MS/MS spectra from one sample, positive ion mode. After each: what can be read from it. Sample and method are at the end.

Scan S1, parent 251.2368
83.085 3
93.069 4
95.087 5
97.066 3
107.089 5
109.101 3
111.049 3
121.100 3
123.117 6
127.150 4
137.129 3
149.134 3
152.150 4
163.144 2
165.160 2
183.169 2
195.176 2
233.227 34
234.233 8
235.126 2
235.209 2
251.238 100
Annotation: Ion C17H31O+, likely [M+H]+ of C17H30O; structure open. Observed at 7.5 min.
Peak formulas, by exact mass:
- 251.238: precursor
- 233.227: C17H29+ (loss of H2O)
- 123.117: C9H15+
- 121.100: C9H13+
- 109.101: C8H13+
- 97.066: C6H9O+
- 93.069: C7H9+
- 83.085: C6H11+

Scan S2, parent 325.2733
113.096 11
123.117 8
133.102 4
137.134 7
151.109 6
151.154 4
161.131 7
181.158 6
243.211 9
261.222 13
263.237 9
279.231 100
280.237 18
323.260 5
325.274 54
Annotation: Ion C20H37O3+, likely [M+H]+ of C20H36O3; structure open. Observed at 7.5 min.
Peak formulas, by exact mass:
- 325.274: precursor
- 279.231: C18H31O2+ (loss of C2H6O)
- 263.237: C18H31O+ (loss of C2H6O2)
- 261.222: C18H29O+ (loss of C2H8O2)
- 243.211: C18H27+ (loss of C2H10O3)
- 181.158: C12H21O+
- 133.102: C10H13+
- 123.117: C9H15+
- 113.096: C7H13O+

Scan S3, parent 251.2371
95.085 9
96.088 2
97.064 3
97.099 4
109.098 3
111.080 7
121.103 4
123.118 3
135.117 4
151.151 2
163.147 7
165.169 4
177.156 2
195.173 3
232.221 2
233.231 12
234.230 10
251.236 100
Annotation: Ion C17H31O+, likely [M+H]+ of C17H30O; structure open. Observed at 7.5 min.

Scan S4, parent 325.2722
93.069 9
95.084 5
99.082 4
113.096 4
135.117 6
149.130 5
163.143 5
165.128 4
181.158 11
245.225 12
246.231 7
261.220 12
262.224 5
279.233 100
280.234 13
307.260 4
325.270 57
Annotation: Formula candidates: C20H37O3+ (score 0.94, explains 60%). If C20H37O3+: fragment formulas: 279.233 C18H31O2+, 261.220 C18H29O+, 245.225 C18H29+, 181.158 C12H21O+, 165.128 C11H17O+, 135.117 C10H15+, 113.096 C7H13O+, 95.084 C7H11+, 93.069 C7H9+. Observed at 7.5 min.

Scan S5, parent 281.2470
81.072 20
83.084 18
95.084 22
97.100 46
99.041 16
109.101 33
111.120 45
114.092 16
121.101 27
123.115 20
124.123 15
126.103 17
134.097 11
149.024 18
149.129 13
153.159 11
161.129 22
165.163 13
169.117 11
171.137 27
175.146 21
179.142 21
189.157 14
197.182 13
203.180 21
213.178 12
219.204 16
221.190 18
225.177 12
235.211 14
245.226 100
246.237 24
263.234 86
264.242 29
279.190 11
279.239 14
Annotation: Ion formula C18H33O2+; adduct and structure open. Observed at 7.5 min.

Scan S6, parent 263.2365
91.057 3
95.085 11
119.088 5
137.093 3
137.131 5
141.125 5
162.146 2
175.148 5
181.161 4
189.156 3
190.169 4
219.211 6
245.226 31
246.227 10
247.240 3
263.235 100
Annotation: Ion formula C18H31O+; adduct and structure open. A better scan would help confirm this. Observed at 7.5 min.
Peak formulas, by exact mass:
- 263.235: precursor
- 245.226: C18H29+ (loss of H2O)
- 219.211: C16H27+ (loss of C2H4O)
- 175.148: C13H19+ (loss of C5H12O)
- 137.131: C10H17+
- 95.085: C7H11+

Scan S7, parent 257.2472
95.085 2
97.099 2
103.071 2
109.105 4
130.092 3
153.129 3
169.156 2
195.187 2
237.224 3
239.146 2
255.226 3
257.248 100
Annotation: Ion C16H33O2+, likely [M+H]+ of C16H32O2; structure open. Observed at 7.5 min.

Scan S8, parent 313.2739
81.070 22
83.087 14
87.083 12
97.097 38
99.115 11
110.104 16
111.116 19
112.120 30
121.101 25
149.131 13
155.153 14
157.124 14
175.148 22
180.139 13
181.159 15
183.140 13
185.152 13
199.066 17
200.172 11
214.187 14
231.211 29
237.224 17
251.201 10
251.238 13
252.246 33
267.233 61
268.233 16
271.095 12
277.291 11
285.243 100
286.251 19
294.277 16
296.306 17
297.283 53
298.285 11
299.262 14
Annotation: Best ion formula, uncertain: C19H37O3+. Observed at 7.5 min.
Peak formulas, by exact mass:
- 285.243: C17H33O3+ (loss of C2H4)
- 267.233: C17H31O2+ (loss of C2H6O)
- 251.238: C17H31O+ (loss of C2H6O2)
- 251.201: C16H27O2+ (loss of C3H10O)
- 231.211: C17H27+ (loss of C2H10O3)
- 185.152: C11H21O2+
- 181.159: C12H21O+
- 149.131: C11H17+
- 121.101: C9H13+
- 111.116: C8H15+
- 99.115: C7H15+
- 83.087: C6H11+
- 81.070: C6H9+

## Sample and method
Organism: Homo sapiens
Mass spectrometer: maXis
Preparation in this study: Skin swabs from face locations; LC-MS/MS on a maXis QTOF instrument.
Time: day 14, 88 hours after use
Material: facial skin swab
Treatment: Colgate facial cleanser
Dataset: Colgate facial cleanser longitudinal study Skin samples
